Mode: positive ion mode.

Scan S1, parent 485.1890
62.065/0.03
70.065/0.20 C4H8N+
84.044/0.16 C4H6NO+
102.055/0.17 C4H8NO2+
116.071/1.00 C5H10NO2+
176.909/0.03
213.087/0.04 C9H13N2O4+
227.103/0.24 C10H15N2O4+
241.082/0.06 C10H13N2O5+
299.832/0.04
Assignment: C20H29N4O10+; most likely C20H28N4O10 as [M+H]+. No structure assigned. Eluted at 0.9 min.
Ranked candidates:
  13% O=C(O)CCC(NC(=O)C1CCC(=O)N1)C(=O)NC(CCC(=O)O)C(=O)N1CCCC1C(=O)O as [M+H]+ (in silico)
  8% NC(CCC(=O)O)C(=O)NC(CCC(=O)O)C(=O)NC(CCC(=O)O)C(=O)N1CCCC1C(=O)O as [M+H-H2O]+ (in silico)
  79% something else

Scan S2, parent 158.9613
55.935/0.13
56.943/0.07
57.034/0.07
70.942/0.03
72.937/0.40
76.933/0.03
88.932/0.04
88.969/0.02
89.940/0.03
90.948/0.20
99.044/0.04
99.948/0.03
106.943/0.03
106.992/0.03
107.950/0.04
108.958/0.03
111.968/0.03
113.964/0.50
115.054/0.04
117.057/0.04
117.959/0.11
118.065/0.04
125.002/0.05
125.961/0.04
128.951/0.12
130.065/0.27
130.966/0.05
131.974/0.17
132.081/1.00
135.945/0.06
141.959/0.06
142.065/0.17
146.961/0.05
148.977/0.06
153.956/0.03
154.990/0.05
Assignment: Likely inorganic or metal-containing ion. Eluted at 1.0 min.

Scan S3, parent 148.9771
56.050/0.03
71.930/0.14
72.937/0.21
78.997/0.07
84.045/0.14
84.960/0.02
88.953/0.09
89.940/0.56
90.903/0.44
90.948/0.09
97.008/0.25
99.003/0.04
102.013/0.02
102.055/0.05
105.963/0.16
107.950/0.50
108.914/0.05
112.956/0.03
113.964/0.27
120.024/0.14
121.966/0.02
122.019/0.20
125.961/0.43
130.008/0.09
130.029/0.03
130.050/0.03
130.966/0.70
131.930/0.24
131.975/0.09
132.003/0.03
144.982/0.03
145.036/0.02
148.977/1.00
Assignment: Likely inorganic or metal-containing ion. Eluted at 1.0 min.

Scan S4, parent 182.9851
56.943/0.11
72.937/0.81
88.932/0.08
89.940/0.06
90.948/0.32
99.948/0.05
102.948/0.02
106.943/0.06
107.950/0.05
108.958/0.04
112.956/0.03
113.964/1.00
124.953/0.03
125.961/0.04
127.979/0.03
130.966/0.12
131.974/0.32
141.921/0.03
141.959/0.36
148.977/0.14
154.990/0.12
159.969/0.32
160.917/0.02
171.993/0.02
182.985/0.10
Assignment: Likely inorganic or metal-containing ion. Eluted at 1.1 min.

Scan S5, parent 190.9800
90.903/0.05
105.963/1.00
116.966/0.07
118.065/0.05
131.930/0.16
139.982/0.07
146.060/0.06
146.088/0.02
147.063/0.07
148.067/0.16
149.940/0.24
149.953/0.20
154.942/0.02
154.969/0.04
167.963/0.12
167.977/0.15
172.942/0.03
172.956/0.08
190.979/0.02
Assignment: Likely inorganic or metal-containing ion. A better scan would help confirm this. Eluted at 1.1 min.

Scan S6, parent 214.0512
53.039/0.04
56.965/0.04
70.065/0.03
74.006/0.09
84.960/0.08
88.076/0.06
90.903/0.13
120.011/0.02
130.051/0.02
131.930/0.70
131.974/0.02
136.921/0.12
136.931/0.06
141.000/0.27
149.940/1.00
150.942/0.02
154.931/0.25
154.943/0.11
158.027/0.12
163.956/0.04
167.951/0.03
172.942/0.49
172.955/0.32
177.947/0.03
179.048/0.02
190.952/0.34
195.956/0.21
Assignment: Likely metal adduct ion. Eluted at 1.1 min.

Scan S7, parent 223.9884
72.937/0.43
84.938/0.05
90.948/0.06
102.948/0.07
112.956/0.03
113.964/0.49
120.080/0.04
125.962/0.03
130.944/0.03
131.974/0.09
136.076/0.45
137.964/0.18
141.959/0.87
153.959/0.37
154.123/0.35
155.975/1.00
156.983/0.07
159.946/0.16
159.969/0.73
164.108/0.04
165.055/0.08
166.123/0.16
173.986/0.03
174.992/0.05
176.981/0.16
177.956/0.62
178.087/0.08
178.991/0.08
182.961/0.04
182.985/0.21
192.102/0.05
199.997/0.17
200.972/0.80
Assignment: Likely inorganic or metal-containing ion. Eluted at 1.1 min.

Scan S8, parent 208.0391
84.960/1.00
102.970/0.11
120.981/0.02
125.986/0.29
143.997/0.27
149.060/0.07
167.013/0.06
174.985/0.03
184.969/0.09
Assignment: Likely inorganic or metal-containing ion. Eluted at 1.1 min.

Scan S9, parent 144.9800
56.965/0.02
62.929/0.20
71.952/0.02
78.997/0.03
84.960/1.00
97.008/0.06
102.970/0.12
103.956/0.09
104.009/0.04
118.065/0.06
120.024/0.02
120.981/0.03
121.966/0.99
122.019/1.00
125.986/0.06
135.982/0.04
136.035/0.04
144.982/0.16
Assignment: Likely inorganic or metal-containing ion. Eluted at 1.1 min.

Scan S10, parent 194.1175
58.066/0.20 C3H8N+
70.942/0.02
71.952/0.02
107.049/0.04 C7H7O+ loss of C4H9NO
108.961/0.03
109.959/0.10
111.968/0.08
129.979/0.03
135.044/0.66 C8H7O2+ loss of C3H9N
136.047/0.02
138.066/0.03
141.971/0.04
153.948/0.02
170.973/0.02
171.959/0.02
176.071/0.02
188.925/0.02
194.118/1.00 C11H16NO2+ (precursor)
Assignment: C11H16NO2+; most likely C11H15NO2 as [M+H]+. No structure assigned. A better scan would help confirm this. Eluted at 1.1 min.

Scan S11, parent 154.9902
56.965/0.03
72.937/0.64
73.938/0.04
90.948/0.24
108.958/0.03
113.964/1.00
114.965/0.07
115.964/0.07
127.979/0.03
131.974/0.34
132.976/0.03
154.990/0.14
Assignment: Likely inorganic or metal-containing ion. Eluted at 1.1 min.

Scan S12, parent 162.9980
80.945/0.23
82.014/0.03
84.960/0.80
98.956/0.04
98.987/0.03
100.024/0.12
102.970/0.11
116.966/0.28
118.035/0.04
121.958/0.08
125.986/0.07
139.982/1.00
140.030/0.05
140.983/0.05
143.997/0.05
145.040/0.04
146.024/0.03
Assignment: Likely inorganic or metal-containing ion. A better scan would help confirm this. Eluted at 1.1 min.

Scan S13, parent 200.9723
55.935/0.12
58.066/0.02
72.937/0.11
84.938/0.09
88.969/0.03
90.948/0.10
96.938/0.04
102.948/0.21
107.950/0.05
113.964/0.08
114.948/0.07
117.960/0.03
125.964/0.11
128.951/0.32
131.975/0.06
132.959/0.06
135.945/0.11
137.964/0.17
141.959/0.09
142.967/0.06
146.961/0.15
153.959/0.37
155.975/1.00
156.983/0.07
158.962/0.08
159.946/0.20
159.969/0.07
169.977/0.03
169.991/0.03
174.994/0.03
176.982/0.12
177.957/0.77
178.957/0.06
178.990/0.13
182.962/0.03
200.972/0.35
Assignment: Likely inorganic or metal-containing ion. Eluted at 1.1 min.

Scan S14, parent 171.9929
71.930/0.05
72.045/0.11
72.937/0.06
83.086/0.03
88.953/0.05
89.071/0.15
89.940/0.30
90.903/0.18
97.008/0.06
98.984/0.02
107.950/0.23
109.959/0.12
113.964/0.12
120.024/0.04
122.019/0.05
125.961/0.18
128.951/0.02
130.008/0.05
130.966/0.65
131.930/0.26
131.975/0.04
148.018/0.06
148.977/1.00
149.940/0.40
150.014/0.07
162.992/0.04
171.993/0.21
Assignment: Likely inorganic or metal-containing ion. Eluted at 1.2 min.

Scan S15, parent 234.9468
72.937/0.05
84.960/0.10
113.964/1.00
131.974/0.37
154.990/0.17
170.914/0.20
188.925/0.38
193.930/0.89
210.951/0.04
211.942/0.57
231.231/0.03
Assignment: Likely inorganic or metal-containing ion. Eluted at 1.2 min.

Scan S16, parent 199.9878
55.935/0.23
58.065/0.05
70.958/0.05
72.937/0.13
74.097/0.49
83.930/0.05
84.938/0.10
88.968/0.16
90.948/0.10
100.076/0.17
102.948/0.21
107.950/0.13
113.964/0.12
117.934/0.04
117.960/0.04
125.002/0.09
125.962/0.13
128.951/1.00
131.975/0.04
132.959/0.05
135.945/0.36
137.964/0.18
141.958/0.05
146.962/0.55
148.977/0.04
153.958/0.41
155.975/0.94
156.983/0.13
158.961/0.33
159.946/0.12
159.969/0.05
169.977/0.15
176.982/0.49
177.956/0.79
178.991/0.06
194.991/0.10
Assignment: Likely inorganic or metal-containing ion. Eluted at 1.2 min.

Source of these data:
Species: Mus musculus
Instrument: Q Exactive
Method: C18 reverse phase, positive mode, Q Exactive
Treatment: control (no sleep deprivation)
Extract: methanol-water (4:1)
Material: serum
Health: healthy
Strain: C57BL/6N
Title: ONR Primary - plasma
Tags: sleep, GNPS, plasma, metabolomics
